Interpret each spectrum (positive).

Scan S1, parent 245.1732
strong (>30%): 227.166 [C13H23O3+ loss of H2O]
medium (5-30%): 135.116 [C10H15+] 145.104 153.131 157.032 158.007 163.110 199.131 199.164 202.101 203.056 204.004 227.097
weak (<5%): 157.973 158.977 173.100 188.987 199.083
Annotation: Ion formula probably C13H25O4+. Another ion of the same compound would help confirm this. Confidence 0.88. Retention time: 949 s.

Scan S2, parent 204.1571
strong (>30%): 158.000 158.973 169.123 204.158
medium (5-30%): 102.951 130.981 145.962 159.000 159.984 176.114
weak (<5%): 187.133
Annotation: Ion formula probably C10H22NO3+. Retention time: 954 s.

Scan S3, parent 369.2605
strong (>30%): 277.220 [C18H29O2+ loss of C3H8O3] 351.258 [C21H35O4+ loss of H2O] 369.265 [C21H37O5+ (precursor)]
medium (5-30%): 147.111 149.135 151.109 165.124 171.107 173.120 202.111 227.121 229.136 241.189 259.211 295.236 333.283 351.200
weak (<5%): 145.053
Annotation: C21H37O5+; most likely C21H36O5 as [M+H]+. No structure assigned. Confidence 0.81. Retention time: 954 s.

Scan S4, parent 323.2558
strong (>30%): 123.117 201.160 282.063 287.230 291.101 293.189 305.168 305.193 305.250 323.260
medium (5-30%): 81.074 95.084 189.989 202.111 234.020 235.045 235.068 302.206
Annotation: Ion formula probably C20H35O3+. Retention time: 957 s.

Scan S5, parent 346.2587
strong (>30%): 195.141 275.200 [C18H27O2+ loss of H9NO3]
medium (5-30%): 93.072 107.090 133.101 [C10H13+] 149.095 [C10H13O+] 149.131 [C11H17+] 149.141 155.106 [C9H15O2+] 159.126 171.101 [C9H15O3+] 173.120 213.151 235.170 [C15H23O2+] 257.195 293.210 [C18H29O3+ loss of 2 H2O + NH3]
weak (<5%): 207.138 328.268
Annotation: Composition C18H36NO5+; not identified further. A better scan would help confirm this. Confidence 0.96. Retention time: 957 s.

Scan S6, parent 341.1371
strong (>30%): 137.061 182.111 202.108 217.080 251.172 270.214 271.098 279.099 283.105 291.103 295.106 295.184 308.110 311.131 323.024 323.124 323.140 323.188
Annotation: Ion formula probably C20H21O5+. Retention time: 959 s.

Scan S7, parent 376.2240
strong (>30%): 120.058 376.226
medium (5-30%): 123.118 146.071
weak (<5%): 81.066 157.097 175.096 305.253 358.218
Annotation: Fragments with one fitting formula: 123.118 C9H15+. Ranked ion formulas (unconfirmed): C17H34N3O4S+ 0.13. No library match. Retention time: 959 s.

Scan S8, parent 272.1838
strong (>30%): 219.139 [C14H19O2+ loss of 2 H2O + NH3] 237.147 [C14H21O3+ loss of H2O + NH3]
medium (5-30%): 111.045 [C6H7O2+] 129.055 [C6H9O3+] 140.100 140.109 149.100 159.122 184.055 201.132 213.060 226.221 254.089 254.165 254.194 254.209 255.153 255.174
Annotation: Ion formula probably C14H26NO4+. Confidence 0.85. Retention time: 964 s.

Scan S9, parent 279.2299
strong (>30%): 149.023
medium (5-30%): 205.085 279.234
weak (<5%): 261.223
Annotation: Ion formula probably C18H31O2+. Possibly formed in the source. Much of the strong signal is not assigned to this ion. Retention time: 969 s.

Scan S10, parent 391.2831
strong (>30%): 355.264 [C24H35O2+ loss of 2 H2O]
medium (5-30%): 319.236 337.249 373.270 391.287 [C24H39O4+ (precursor)]
Annotation: C24H39O4+; most likely C24H38O4 as [M+H]+. No structure assigned. Confidence 0.89. Retention time: 969 s.
Candidates, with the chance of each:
  7alpha-hydroxy-3-oxo-5beta-cholan-24-oate, CC(CCC(=O)O)C1CCC2C3C(O)CC4CC(=O)CCC4(C)C3CCC12C as [M+H]+, p=0.16
  3a,7k-chenodeoxy-cholic-acid, CC(CCC(=O)O)C1CCC2C3C(=O)CC4CC(O)CCC4(C)C3CCC12C as [M+H]+, p=0.05
  12alpha-hydroxy-3-oxo-5beta-cholan-24-oate, CC(CCC(=O)O)C1CCC2C3CCC4CC(=O)CCC4(C)C3CC(O)C12C as [M+H]+, p=0.04
  Muricholic acid, CC(CCC(=O)O)C1CCC2C3C(O)C(O)C4CC(O)CCC4(C)C3CCC12C as [M+H-H2O]+, p=0.04
  not listed, p=0.71

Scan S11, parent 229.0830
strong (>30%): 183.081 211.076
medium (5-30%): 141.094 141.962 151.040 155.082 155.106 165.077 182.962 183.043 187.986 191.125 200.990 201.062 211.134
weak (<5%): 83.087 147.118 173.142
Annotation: Mass differences fit CH2O2 to 183.081. Ranked ion formulas (unconfirmed): C14H13O3+ 0.80. If right, neutral C14H12O3, [M+H]+. If C14H13O3+: main product ions: 211.076 C14H11O2+, 183.081 C13H11O+, 183.043 C12H7O2+, 151.040 C8H7O3+. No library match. Retention time: 970 s.

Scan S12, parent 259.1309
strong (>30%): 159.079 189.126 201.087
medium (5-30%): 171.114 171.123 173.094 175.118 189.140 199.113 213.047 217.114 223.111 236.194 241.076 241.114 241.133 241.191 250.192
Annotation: Ion formula probably C16H19O3+. A better scan would help confirm this. Retention time: 971 s.

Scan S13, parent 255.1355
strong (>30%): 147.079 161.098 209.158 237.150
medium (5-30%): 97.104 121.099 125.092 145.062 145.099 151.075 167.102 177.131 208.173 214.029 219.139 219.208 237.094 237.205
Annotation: Ion formula probably C17H19O2+. A better scan would help confirm this. Retention time: 973 s.

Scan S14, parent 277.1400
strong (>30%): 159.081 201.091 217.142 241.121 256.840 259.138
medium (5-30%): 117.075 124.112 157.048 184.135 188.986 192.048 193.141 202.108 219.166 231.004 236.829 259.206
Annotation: Ion formula probably C16H21O4+. A better scan would help confirm this. Retention time: 973 s.

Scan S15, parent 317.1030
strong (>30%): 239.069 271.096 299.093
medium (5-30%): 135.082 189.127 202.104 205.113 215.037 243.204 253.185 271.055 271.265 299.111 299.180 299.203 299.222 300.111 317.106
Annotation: Ranked ion formulas (unconfirmed): C17H17O6+ 0.56. If right, neutral C17H16O6, [M+H]+. If C17H17O6+: peaks explained: 299.093 C17H15O5+, 271.096 C16H15O4+, 239.069 C15H11O3+, 215.037 C12H7O4+, 135.082 C9H11O+. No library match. Retention time: 975 s.

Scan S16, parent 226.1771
strong (>30%): 208.170 [C13H22NO+ loss of H2O] 226.180 [C13H24NO2+ (precursor)]
medium (5-30%): 163.149 [C12H19+ loss of CH5NO2] 180.175 [C12H22N+ loss of CH2O2] 198.187 [C12H24NO+ loss of CO]
weak (<5%): 173.134 181.160 [C12H21O+ loss of CH3NO] 209.154 [C13H21O2+ loss of NH3]
Annotation: C13H24NO2+; most likely C13H23NO2 as [M+H]+. No structure assigned. Confidence 0.80. Retention time: 976 s.

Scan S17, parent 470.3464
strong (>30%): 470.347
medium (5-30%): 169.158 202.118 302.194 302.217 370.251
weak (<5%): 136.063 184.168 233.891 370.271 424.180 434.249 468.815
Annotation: Composition C26H48NO6+; not identified further. Another ion of the same compound would help confirm this. Retention time: 976 s.

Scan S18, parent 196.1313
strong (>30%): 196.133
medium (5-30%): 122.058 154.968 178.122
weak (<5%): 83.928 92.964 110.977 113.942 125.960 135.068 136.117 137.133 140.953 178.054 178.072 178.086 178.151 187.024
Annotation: Ion formula probably C11H18NO2+. Retention time: 979 s.

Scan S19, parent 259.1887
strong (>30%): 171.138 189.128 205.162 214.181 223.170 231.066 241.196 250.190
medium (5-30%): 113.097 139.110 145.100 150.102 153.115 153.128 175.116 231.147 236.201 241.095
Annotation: Ion formula probably C14H27O4+. Retention time: 981 s.

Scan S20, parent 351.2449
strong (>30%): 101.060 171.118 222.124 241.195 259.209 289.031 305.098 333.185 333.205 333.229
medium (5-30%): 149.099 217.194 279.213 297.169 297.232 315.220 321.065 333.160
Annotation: Fragments with one fitting formula: 171.118 C13H15+. No formula scored well. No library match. Retention time: 982 s.

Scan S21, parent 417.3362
strong (>30%): 399.325 [C27H43O2+ loss of H2O] 417.334 [C27H45O3+ (precursor)]
medium (5-30%): 171.114 191.070 [C11H11O3+] 201.162 231.211 [C17H27+] 265.210 303.233 [C20H31O2+] 317.232 345.253 371.335 [C26H43O+ loss of CH2O2] 389.327 399.130 399.257
weak (<5%): 213.165 [C16H21+] 215.191 245.225 [C18H29+] 257.223
Annotation: Ion formula probably C27H45O3+. Confidence 0.63. Retention time: 987 s.

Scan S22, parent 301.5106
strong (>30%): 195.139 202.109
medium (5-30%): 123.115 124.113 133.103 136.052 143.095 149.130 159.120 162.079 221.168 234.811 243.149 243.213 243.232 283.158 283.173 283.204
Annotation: No formula scored well. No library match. Retention time: 988 s.

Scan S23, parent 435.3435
strong (>30%): 277.216 [C18H29O2+] 303.239 399.330 [C27H43O2+ loss of 2 H2O] 417.336 [C27H45O3+ loss of H2O] 435.346 [C27H47O4+ (precursor)]
medium (5-30%): 125.096 [C8H13O+] 161.133 [C12H17+] 171.097 279.226 295.225 [C18H31O3+] 301.247 305.254 319.273 321.240 [C20H33O3+] 347.263 [C22H35O3+ loss of C5H12O] 381.308 389.153 417.226
Annotation: Ion formula probably C27H47O4+. Confidence 0.88. Retention time: 988 s.

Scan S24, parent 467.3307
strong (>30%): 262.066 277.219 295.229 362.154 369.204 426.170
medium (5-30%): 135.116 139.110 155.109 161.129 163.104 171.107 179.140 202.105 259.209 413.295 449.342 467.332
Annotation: No formula scored well. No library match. Retention time: 989 s.

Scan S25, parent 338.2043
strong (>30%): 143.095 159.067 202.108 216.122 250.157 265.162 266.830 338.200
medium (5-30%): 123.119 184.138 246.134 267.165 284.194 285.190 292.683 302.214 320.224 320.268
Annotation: Fragments with one fitting formula: 123.119 C9H15+. No formula scored well. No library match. Retention time: 991 s.

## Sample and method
Instrument: TripleTOF 5600
Preparation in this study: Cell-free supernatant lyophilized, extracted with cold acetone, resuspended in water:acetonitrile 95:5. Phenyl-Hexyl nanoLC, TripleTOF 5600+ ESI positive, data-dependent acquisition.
Study design: Aspergillus sydowii was grown at optimal (1 M) and saturated (5.13 M) NaCl to study the metabolome under hypersaline stress. Culture supernatants were compared with their matching salt media controls without the fungus.
Run details: method: TripleTOF 5600+ positive, Phenyl-Hexyl nanoLC; material: culture medium; run type: medium control; treatment: 1 M NaCl (optimal)
Study: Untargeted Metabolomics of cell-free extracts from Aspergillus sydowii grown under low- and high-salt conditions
Tags: untargeted metabolomics, exometabolome, aspergillus
